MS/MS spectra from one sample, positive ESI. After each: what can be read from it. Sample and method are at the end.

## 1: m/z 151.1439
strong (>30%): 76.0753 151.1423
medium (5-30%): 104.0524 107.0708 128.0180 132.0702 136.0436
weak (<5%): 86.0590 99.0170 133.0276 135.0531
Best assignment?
The ion at 76.0753 would be the monomer if this is a proton-bound dimer. Retention time: 0.3 min.

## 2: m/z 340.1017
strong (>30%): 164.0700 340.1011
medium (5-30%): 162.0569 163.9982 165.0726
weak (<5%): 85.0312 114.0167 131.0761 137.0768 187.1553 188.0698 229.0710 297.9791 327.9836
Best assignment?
C15H18NO8+; most likely C15H17NO8 as [M+H]+. No structure assigned. A better scan would help confirm this. Retention time: 3.5 min.
Peak formulas, by exact mass: 164.0700 C9H10NO2+ | 188.0698 C11H10NO2+ | 229.0710 C10H13O6+ | 340.1011 C15H18NO8+ (precursor)

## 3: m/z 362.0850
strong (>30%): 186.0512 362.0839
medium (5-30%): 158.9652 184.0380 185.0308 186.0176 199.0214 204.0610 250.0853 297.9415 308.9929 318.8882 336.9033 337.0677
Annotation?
C15H17NNaO8+; most likely C15H17NO8 as [M+Na]+. No structure assigned. Another ion of the same compound would help confirm this. Retention time: 3.5 min.
Peak formulas, by exact mass: 184.0380 C9H7NNaO2+ | 185.0308 C4H9O8+ | 199.0214 C6H8NaO6+ | 250.0853 C14H13NNaO2+ | 362.0839 C15H17NNaO8+ (precursor)

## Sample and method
Sample origin: Mus musculus
Mass spectrometer: maXis
Study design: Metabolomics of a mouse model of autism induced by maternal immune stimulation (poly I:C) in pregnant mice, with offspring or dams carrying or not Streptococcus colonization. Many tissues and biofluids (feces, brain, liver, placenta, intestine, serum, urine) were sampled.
Treatment: saline, no Streptococcus
Material: urine
Data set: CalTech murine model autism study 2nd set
